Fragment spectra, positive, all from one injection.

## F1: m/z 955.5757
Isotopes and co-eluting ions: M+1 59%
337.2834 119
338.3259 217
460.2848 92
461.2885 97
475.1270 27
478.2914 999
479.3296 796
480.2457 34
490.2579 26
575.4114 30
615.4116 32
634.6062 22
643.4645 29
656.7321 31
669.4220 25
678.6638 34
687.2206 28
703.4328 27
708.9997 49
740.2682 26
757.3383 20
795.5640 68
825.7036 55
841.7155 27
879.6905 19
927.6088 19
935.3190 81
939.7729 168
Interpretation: A weak lead: LPE 18:2, C23H44NO7P, [2M+H]+. Another ion of the same compound would help confirm this. RT = 79.5 min Energy setting: 35.
Annotated peaks: m/z 460.2848 C30H38NO3+

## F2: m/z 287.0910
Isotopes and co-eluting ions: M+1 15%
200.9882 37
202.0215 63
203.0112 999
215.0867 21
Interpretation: Best ion formula, uncertain: C16H15O5+. This scan alone may not settle the call. RT = 80.6 min Energy setting: 35.

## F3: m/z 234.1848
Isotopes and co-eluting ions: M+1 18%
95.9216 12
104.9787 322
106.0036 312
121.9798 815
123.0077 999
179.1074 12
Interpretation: Best ion formula, uncertain: C15H24NO+. Some main peaks are unassigned, so the spectrum may be mixed. RT = 80.2 min Energy setting: 35.

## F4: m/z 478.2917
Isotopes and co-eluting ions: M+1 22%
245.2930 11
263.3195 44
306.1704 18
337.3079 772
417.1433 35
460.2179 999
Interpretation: Best ion formula, uncertain: C23H45NO7P+. This scan alone may not settle the call. Some main peaks are unassigned, so the spectrum may be mixed. RT = 79.7 min Energy setting: 35.

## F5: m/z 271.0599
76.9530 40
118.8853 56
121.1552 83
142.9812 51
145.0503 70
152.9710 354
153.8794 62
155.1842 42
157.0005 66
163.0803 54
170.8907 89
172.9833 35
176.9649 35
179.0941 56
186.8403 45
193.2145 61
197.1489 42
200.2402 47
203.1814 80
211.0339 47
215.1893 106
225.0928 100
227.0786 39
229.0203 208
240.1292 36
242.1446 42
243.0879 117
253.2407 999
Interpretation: Best ion formula, uncertain: C15H11O5+. May be an in-source fragment. Some main peaks are unassigned, so the spectrum may be mixed. The spectrum may be mixed. RT = 80.3 min Energy setting: 35.

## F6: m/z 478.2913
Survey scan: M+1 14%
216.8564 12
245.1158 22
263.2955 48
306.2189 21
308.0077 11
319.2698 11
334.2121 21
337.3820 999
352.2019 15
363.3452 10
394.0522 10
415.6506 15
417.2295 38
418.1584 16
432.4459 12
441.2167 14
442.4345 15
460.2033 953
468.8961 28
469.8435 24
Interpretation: Best ion formula, uncertain: C23H45NO7P+. This scan alone may not settle the call. Some main peaks are unassigned, so the spectrum may be mixed. RT = 80.2 min Energy setting: 35.

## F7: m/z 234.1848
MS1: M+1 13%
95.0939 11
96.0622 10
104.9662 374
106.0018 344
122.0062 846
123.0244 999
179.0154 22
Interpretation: Best ion formula, uncertain: C15H24NO+. Some main peaks are unassigned, so the spectrum may be mixed. RT = 80.2 min Energy setting: 35.

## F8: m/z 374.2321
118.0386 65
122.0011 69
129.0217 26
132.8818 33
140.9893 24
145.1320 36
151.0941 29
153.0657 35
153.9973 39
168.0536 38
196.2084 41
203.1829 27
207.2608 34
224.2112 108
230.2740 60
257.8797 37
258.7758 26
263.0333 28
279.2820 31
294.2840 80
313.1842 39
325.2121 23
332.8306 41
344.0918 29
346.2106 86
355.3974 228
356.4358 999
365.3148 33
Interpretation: Best ion formula, uncertain: C22H32NO4+. This scan alone may not settle the call. Some main peaks are unassigned, so the spectrum may be mixed. RT = 80.0 min Energy setting: 35.

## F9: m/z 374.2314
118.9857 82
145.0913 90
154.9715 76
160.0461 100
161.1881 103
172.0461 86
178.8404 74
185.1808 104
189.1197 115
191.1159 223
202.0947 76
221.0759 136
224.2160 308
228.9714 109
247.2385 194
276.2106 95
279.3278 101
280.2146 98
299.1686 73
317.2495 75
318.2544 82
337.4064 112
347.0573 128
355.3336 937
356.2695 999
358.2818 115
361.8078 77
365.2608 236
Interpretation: Best ion formula, uncertain: C22H32NO4+. This scan alone may not settle the call. Some main peaks are unassigned, so the spectrum may be mixed. RT = 79.9 min Energy setting: 35.

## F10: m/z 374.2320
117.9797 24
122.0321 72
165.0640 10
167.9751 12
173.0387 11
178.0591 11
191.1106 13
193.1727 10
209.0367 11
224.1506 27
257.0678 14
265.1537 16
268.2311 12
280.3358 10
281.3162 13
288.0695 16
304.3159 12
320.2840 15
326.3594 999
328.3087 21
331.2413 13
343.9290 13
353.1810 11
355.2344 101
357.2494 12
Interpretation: Best ion formula, uncertain: C22H32NO4+. This scan alone may not settle the call. Some main peaks are unassigned, so the spectrum may be mixed. RT = 80.0 min Energy setting: 35.

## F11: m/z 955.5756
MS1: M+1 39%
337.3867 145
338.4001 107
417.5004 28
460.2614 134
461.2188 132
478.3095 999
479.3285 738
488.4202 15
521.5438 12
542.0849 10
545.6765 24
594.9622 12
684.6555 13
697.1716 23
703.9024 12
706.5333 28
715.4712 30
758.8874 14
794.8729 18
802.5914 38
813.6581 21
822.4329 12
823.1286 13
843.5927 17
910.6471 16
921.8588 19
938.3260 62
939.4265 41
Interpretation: A weak lead: LPE 18:2, C23H44NO7P, [2M+H]+. Another ion of the same compound would help confirm this. RT = 79.6 min Energy setting: 35.
Annotated peaks: m/z 460.2614 C26H39NO4P+

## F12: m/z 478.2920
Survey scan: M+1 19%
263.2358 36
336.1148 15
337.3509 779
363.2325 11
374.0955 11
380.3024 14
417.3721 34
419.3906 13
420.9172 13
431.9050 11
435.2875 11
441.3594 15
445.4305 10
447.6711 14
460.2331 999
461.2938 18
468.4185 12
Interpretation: Best ion formula, uncertain: C23H45NO7P+. This scan alone may not settle the call. Some main peaks are unassigned, so the spectrum may be mixed. RT = 80.1 min Energy setting: 35.

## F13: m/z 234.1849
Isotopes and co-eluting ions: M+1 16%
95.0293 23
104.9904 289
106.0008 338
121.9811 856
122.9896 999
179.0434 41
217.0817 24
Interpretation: Best ion formula, uncertain: C15H24NO+. Some main peaks are unassigned, so the spectrum may be mixed. RT = 79.8 min Energy setting: 35.

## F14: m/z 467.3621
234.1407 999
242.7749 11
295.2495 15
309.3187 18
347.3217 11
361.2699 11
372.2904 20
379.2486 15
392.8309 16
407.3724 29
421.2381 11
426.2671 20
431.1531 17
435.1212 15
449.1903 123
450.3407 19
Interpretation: Tentative formulas, best first: C30H47N2O2+ (40% of fragment height). RT = 79.9 min Energy setting: 35.

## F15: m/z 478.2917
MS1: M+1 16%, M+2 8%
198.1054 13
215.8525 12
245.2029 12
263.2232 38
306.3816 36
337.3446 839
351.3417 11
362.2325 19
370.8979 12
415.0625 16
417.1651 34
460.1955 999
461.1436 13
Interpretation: Best ion formula, uncertain: C23H45NO7P+. This scan alone may not settle the call. Some main peaks are unassigned, so the spectrum may be mixed. RT = 80.1 min Energy setting: 35.

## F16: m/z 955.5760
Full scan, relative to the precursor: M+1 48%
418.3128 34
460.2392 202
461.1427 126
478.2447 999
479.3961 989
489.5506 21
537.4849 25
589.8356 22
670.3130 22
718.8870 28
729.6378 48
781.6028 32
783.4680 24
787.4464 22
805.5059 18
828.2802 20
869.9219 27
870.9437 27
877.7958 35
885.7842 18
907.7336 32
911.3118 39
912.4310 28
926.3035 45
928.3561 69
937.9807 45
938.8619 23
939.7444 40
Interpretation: A weak lead: LPE 18:2, C23H44NO7P, [2M+H]+. Another ion of the same compound would help confirm this. RT = 79.6 min Energy setting: 35.
Annotated peaks: m/z 729.6378 C42H85N2O7+ | m/z 478.2447 C25H36NO8+

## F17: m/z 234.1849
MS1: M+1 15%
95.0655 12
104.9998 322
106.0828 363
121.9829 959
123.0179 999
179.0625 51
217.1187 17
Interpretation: Best ion formula, uncertain: C15H24NO+. Some main peaks are unassigned, so the spectrum may be mixed. RT = 79.8 min Energy setting: 35.

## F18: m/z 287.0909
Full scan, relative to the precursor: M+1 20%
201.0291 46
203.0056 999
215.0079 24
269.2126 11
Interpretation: Best ion formula, uncertain: C16H15O5+. This scan alone may not settle the call. Some main peaks are unassigned, so the spectrum may be mixed. RT = 80.6 min Energy setting: 35.

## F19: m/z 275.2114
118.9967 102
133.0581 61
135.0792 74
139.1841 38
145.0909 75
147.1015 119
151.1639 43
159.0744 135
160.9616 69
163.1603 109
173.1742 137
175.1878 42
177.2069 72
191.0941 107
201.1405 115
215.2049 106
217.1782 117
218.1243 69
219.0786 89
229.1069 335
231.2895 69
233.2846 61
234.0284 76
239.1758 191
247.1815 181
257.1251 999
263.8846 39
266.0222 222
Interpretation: Neutral losses: C2H4 to 247.1815. RT = 79.9 min Energy setting: 35.

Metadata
Listed for the study as a whole: Petroselinum crispum, blank sample
Acquired on: LTQ-FT (Thermo Fisher Scientific)
This injection: treatment: cultivation shelf grown; organism: Petroselinum crispum; cultivar: Paramount
Title: LC-MS analysis of parsley
Repository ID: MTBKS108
